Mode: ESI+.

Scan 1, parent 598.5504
156.1376=2%
182.1536=4% = C11H20NO+
200.1650=83% = C11H22NO2+
201.1674=11%
202.1765=2%
271.2358=3%
298.2467=2%
311.3162=2%
382.3698=8% = C24H48NO2+
383.3765=5%
456.4489=4%
457.4445=2%
467.4387=2%
581.5188=2%
598.5518=100% = C35H72N3O4+ (precursor)
-> Best ion formula, uncertain: C35H72N3O4+. It comes off at 9.4 min.

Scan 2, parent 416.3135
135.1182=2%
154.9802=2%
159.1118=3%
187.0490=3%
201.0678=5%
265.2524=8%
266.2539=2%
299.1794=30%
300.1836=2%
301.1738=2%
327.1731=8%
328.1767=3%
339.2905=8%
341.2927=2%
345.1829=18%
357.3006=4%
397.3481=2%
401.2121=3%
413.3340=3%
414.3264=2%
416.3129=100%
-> Best ion formula, uncertain: C26H42NO3+. This scan alone may not settle the call. It comes off at 9.4 min.

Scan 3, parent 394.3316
93.0683=2%
95.0848=3%
105.0687=3%
107.0849=3%
109.1024=4%
121.1002=3%
132.1017=100% = C6H14NO2+
133.1028=12%
149.1314=2%
155.0671=2%
161.1353=3%
175.1467=3%
245.2255=9% = C18H29+
263.2372=9% = C18H31O+
311.2779=3%
348.3257=23% = C23H42NO+ (loss of CH2O2)
349.3298=7%
376.3215=4%
394.3311=25% = C24H44NO3+ (precursor)
-> Probably FA 18:2 amide of leucine, C24H43NO3, as [M+H]+. It comes off at 9.4 min.

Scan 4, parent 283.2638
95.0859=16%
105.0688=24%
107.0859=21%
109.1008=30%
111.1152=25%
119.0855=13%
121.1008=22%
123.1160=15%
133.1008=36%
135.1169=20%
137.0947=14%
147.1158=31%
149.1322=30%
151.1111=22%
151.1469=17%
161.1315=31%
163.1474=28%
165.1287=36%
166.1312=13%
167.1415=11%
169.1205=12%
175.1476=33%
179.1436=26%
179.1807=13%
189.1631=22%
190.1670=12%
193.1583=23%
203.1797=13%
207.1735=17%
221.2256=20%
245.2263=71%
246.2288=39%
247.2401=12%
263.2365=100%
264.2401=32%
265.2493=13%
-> Composition C18H35O2+; not identified further. It comes off at 9.5 min.

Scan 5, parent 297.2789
93.0692=5% = C7H9+
95.0850=12% = C7H11+
97.1010=5% = C7H13+
107.0848=19% = C8H11+
109.1018=9% = C8H13+
111.0789=10%
115.0735=5%
121.1014=23% = C9H13+
123.1162=8% = C9H15+
125.0957=8% = C8H13O+
135.1172=21% = C10H15+
137.1344=9%
139.1115=11% = C9H15O+
149.1319=25% = C11H17+
150.1377=6%
151.1483=9% = C11H19+
163.1483=23% = C12H19+
165.1619=9%
166.1666=6%
167.1437=7% = C11H19O+
177.1632=18%
178.1668=6%
181.1589=12% = C12H21O+
185.1557=9%
191.1813=15%
195.1763=7%
199.1759=6%
205.1988=12%
213.1844=5% = C13H25O2+ (loss of C6H12)
227.2029=6%
247.2420=100% = C18H31+ (loss of CH6O2)
248.2466=19%
265.2521=77% = C18H33O+ (loss of CH4O)
266.2555=21%
267.2534=4%
297.2794=21% = C19H37O2+ (precursor)
-> C19H37O2+; most likely C19H36O2 as [M+H]+. No structure assigned. Class: Fatty Acyls. It comes off at 9.5 min.

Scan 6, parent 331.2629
95.0850=7% = C7H11+
105.0701=7% = C8H9+
107.0850=5% = C8H11+
109.1016=7% = C8H13+
119.0850=6% = C9H11+
121.1005=12% = C9H13+
123.1169=4% = C9H15+
125.0954=4% = C8H13O+
131.0861=8% = C10H11+
133.1031=7%
135.1168=14% = C10H15+
145.1018=4% = C11H13+
147.1167=10% = C11H15+
149.1322=9% = C11H17+
159.1161=4% = C12H15+
161.1311=12%
163.1453=5%
173.1340=5%
175.1470=6% = C13H19+
189.1646=8% = C14H21+
203.1793=8% = C15H23+
209.1530=4% = C13H21O2+
221.1543=7% = C14H21O2+
235.1667=6%
247.1667=7%
247.2418=8% = C18H31+ (loss of C4H4O2)
249.1851=4% = C16H25O2+ (loss of C6H10)
263.1992=5% = C17H27O2+ (loss of C5H8)
265.2154=5% = C17H29O2+ (loss of C5H6)
265.2529=23% = C18H33O+ (loss of C4H2O)
266.2578=4%
285.2202=5% = C20H29O+ (loss of C2H6O)
297.2791=31%
298.2809=12%
313.2516=6% = C22H33O+ (loss of H2O)
331.2630=100% = C22H35O2+ (precursor)
-> A weak lead: FA 22:5, C22H34O2, [M+H]+. It comes off at 9.5 min.

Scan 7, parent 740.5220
120.0836=8%
130.0461=5%
162.0229=20%
165.0913=25% = C10H13O2+
166.0895=9%
167.0963=4%
179.0495=19% = C13H7O+
181.0447=3%
215.0457=5% = C9H12O4P+
233.0603=12% = C16H9O2+
234.0654=4%
306.2792=100% = C20H36NO+
307.2816=21%
308.0914=49%
309.0950=11%
310.0850=11%
311.0898=5%
324.2855=4%
337.2721=7% = C21H37O3+
380.2776=4% = C22H38NO4+
385.1855=6%
387.1976=4%
423.2136=4%
428.3162=6% = C27H42NO3+
736.4600=4%
737.4604=6%
738.4534=7%
-> [M+H]+ of C41H74NO8P; a weak lead is LNAPE 18:2/N-18:2, CCCCCC=CCC=CCCCCCCCC(=O)NCCOP(=O)(O)OCC(O)COC(=O)CCCCCCCC=CCC=CCCCCC or something close to it. Class: Glycerophospholipids. It comes off at 9.6 min.
Candidates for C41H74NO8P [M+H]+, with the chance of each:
LNAPE 18:2/N-18:2, CCCCCC=CCC=CCCCCCCCC(=O)NCCOP(=O)(O)OCC(O)COC(=O)CCCCCCCC=CCC=CCCCCC: 58%
none of these: 42%

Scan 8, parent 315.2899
95.0840=7%
107.0862=11% = C8H11+
109.1006=7% = C8H13+
111.0795=5% = C7H11O+
111.1148=3%
121.0996=11%
123.1178=4%
125.0966=4%
135.1169=15% = C10H15+
137.1342=5%
139.1103=8%
149.1319=17% = C11H17+
151.1467=4%
153.1282=4% = C10H17O+
163.1482=16% = C12H19+
165.1635=5% = C12H21+
167.1425=6% = C11H19O+
167.1817=4%
171.1406=4%
177.1626=12%
178.1678=4%
181.1579=6%
185.1510=5%
191.1784=11%
192.1812=4%
195.1749=5%
205.1967=5%
223.2423=4% = C16H31+ (loss of C3H8O3)
241.2170=4% = C15H29O2+ (loss of C4H10O)
247.2422=64% = C18H31+ (loss of CH8O3)
248.2466=14%
255.2280=5%
265.2525=100% = C18H33O+ (loss of CH6O2)
266.2555=17%
297.2781=52% = C19H37O2+ (loss of H2O)
298.2821=10%
-> [M+H]+ of C19H38O3; a weak lead is methyl 11-hydroxyoctadecanoate, CCCCCCCC(O)CCCCCCCCCC(=O)OC or something close to it. Class: Fatty Acyls. It comes off at 9.6 min.
Candidates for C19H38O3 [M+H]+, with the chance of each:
methyl 10-hydroxyoctadecanoate, CCCCCCCCC(O)CCCCCCCCC(=O)OC: 15%
methyl 11-hydroxyoctadecanoate, CCCCCCCC(O)CCCCCCCCCC(=O)OC: 11%
Methyl 12-hydroxyoctadecanoate, CCCCCCC(O)CCCCCCCCCCC(=O)OC: 9%
methyl 13-hydroxyoctadecanoate, CCCCCC(O)CCCCCCCCCCCC(=O)OC: 9%
methyl (9R)-9-hydroxyoctadecanoate, CCCCCCCCCC(O)CCCCCCCC(=O)OC: 9%
none of these: 47%

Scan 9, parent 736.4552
130.0509=3%
162.0219=22% = C5H8NO3S+
165.0912=36% = C10H13O2+
166.0938=5%
179.0482=35%
205.1214=2%
215.0467=3%
233.0588=15%
245.0589=2%
290.0793=3%
291.0644=3%
297.2757=3%
306.2788=13% = C20H36NO+
308.0912=100%
309.0937=10%
310.0877=5%
379.2800=7% = C18H39N2O6+
380.2849=3%
421.2687=2%
429.3706=2%
607.4058=3%
736.4538=19% = C39H66N3O8S+ (precursor)
-> C39H66N3O8S+; most likely C39H65N3O8S as [M+H]+. No structure assigned. It comes off at 9.6 min.

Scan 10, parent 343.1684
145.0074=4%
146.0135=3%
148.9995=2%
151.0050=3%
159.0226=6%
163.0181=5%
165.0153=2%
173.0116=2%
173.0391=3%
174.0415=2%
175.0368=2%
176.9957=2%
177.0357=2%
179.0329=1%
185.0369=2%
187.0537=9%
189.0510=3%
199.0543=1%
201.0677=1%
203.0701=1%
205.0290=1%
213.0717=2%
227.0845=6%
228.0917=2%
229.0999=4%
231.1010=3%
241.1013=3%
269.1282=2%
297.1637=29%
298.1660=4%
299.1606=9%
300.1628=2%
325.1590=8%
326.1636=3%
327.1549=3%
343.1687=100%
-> Losses from the precursor: H2O to 325.1590, CH2O2 to 297.1637. It comes off at 9.6 min.

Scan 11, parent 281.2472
95.0846=11% = C7H11+
97.1001=10%
105.0703=18% = C8H9+
107.0854=15% = C8H11+
109.1011=14% = C8H13+
111.0799=10% = C7H11O+
111.1169=22% = C8H15+
119.0864=17% = C9H11+
121.1000=15%
123.1171=10% = C9H15+
125.1320=11% = C9H17+
133.1010=22% = C10H13+
135.1168=15% = C10H15+
137.1312=9%
147.1170=24% = C11H15+
149.1329=20% = C11H17+
151.1129=12%
153.1271=12% = C10H17O+
161.1327=18%
163.1479=22% = C12H19+
165.1275=25% = C11H17O+
165.1633=9% = C12H21+
175.1477=21%
179.1427=15% = C12H19O+
179.1764=8%
181.1572=15%
189.1636=24%
193.1577=15% = C13H21O+ (loss of C5H12O)
203.1790=10% = C15H23+ (loss of C3H10O2)
207.1730=10% = C14H23O+ (loss of C4H10O)
221.2260=18% = C16H29+ (loss of C2H4O2)
245.2265=100% = C18H29+ (loss of 2 H2O)
246.2298=11%
263.2375=90% = C18H31O+ (loss of H2O)
264.2397=13%
281.2453=9% = C18H33O2+ (precursor)
-> C18H33O2+; most likely C18H32O2 as [M+H]+. No structure assigned. Class: Fatty Acyls. It comes off at 9.6 min.

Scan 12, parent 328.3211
95.0844=8%
267.2669=6% = C18H35O+ (loss of C2H7NO)
270.2798=6% = C17H36NO+ (loss of C3H6O)
310.3119=16% = C20H40NO+ (loss of H2O)
311.2935=29% = C20H39O2+ (loss of NH3)
326.3500=4%
328.3215=100% = C20H42NO2+ (precursor)
-> [M+H]+ of C20H41NO2; a weak lead is NAE 18:0, CCCCCCCCCCCCCCCCCC(=O)NCCO or something close to it. Class: Organonitrogen compounds. It comes off at 9.6 min.
Candidates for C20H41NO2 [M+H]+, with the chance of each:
NAE 18:0, CCCCCCCCCCCCCCCCCC(=O)NCCO: 68%
none of these: 32%

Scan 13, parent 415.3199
104.0532=10%
107.0849=6% = C8H11+
109.1000=5%
121.1006=16% = C9H13+
131.0853=7% = C10H11+
132.0888=4%
133.0299=11%
133.1018=8% = C10H13+
135.1177=5% = C10H15+
143.0852=6% = C11H11+
145.0996=6%
147.1170=19% = C11H15+
150.0588=36%
151.0591=4%
151.1088=5%
157.1011=24% = C12H13+
159.1182=15%
161.0945=6%
161.1286=4%
163.1112=4% = C11H15O+
171.1171=8% = C13H15+
175.1112=10% = C12H15O+
183.1172=6% = C14H15+
185.1306=4%
197.1326=8% = C15H17+
211.1478=6% = C16H19+
224.1512=4%
253.1943=62% = C19H25+
254.1966=9%
271.2058=71% = C19H27O+
272.2101=11%
283.2414=3% = C21H31+
366.3042=4%
367.3030=4%
397.2931=4%
415.3210=100% = C27H43O3+ (precursor)
-> Likely diosgenin, CC1CCC2(OC1)OC1CC3C4CC=C5CC(O)CCC5(C)C4CCC3(C)C1C2C or a close isomer (C27H42O3, [M+H]+). It comes off at 9.7 min.
Candidates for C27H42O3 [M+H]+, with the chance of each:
diosgenin, CC1CCC2(OC1)OC1CC3C4CC=C5CC(O)CCC5(C)C4CCC3(C)C1C2C: 42%
CC1CCC2(OC1)OC1CC3C4CC(O)C5CC=CCC5(C)C4CCC3(C)C1C2C: 7%
Pseudodiosgenin, CC1=C(CCC(C)CO)OC2CC3C4CC=C5CC(O)CCC5(C)C4CCC3(C)C12: 4%
none of these: 47%

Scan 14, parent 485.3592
135.1169=2% = C10H15+
149.1318=3% = C11H17+
165.0877=5% = C8H14NaO2+
173.1489=3%
191.1819=3%
240.1194=4%
247.2401=3%
248.2404=2%
265.2515=6%
297.2785=24% = C19H37O2+
298.2802=4%
419.2745=2%
485.3603=100% = C29H50NaO4+ (precursor)
-> C29H50NaO4+; most likely C29H50O4 as [M+Na]+. No structure assigned. This ion alone may not settle the call. It comes off at 9.7 min.

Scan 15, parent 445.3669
107.0886=6%
135.0826=8%
135.1149=6%
137.0960=6% = C9H13O+
149.0956=15% = C10H13O+
163.1102=9%
165.0910=84% = C10H13O2+
166.0952=14%
175.0727=5%
175.1440=6%
177.0899=11% = C11H13O2+
185.1318=5% = C14H17+
191.1071=18% = C12H15O2+
201.1280=5% = C14H17O+
203.1070=13% = C13H15O2+
203.1448=9%
204.1144=5%
205.1215=28% = C13H17O2+
206.1232=7%
217.1227=5% = C14H17O2+
231.1378=8% = C15H19O2+
247.1599=5%
299.1660=5%
327.1910=5%
343.1647=6%
344.1717=5%
345.1622=5%
345.2731=9%
357.2724=5%
399.3255=6% = C27H43O2+ (loss of C2H6O)
405.0899=6%
407.0878=10%
427.3569=100% = C29H47O2+ (loss of H2O)
428.3571=24%
429.3694=9%
443.0712=7%
-> C29H49O3+; most likely C29H48O3 as [M+H]+. No structure assigned. Class: Prenol lipids. It comes off at 9.7 min.
Candidates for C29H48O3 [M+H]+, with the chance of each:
Cc1c(C)c2c(c(C)c1O)CC(=O)C(C)(CCCC(C)CCCC(C)CCCC(C)C)O2: 4%
Cc1c(C)c2c(c(C)c1O)CCC(C)(CCCC(C)CCCC(C)CCCC(C)C=O)O2 (in silico): 3%
Cc1c(C)c2c(c(C)c1O)CCC(C)(CCCC(C)CCCC(C)CCCC1(C)CO1)O2 (in silico): 3%
none of these: 90%

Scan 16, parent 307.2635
95.0852=27% = C7H11+
105.0690=5% = C8H9+
107.0853=6% = C8H11+
109.1007=25% = C8H13+
121.1003=16% = C9H13+
123.1171=9% = C9H15+
124.1188=4%
131.0865=8% = C10H11+
133.1024=6%
135.1157=9% = C10H15+
137.1320=11% = C10H17+
145.0999=7%
147.1171=4% = C11H15+
149.1334=16% = C11H17+
151.1469=11%
159.1177=4% = C12H15+
161.1326=5% = C12H17+
163.1486=4% = C12H19+
165.1637=11% = C12H21+
173.1322=10%
175.1478=4% = C13H19+
177.1273=7% = C12H17O+
181.1201=7%
187.1474=12%
189.1641=4% = C14H21+
193.1537=4%
195.1374=11% = C12H19O2+
205.1597=10% = C14H21O+
207.1711=4%
209.1538=14% = C13H21O2+ (loss of C7H14)
223.1688=16% = C14H23O2+ (loss of C6H12)
237.1855=10% = C15H25O2+ (loss of C5H10)
251.2003=6% = C16H27O2+ (loss of C4H8)
271.2396=10%
289.2533=11% = C20H33O+ (loss of H2O)
307.2632=100% = C20H35O2+ (precursor)
-> C20H35O2+; most likely C20H34O2 as [M+H]+. No structure assigned. It comes off at 9.8 min.

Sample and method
Organism: Homo sapiens
Instrument: maXis
Study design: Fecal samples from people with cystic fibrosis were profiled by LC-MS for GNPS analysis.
Clinical group: cystic fibrosis
Material: feces
Data set: CF Fecal study
Tags: cystic fibrosis, fecal
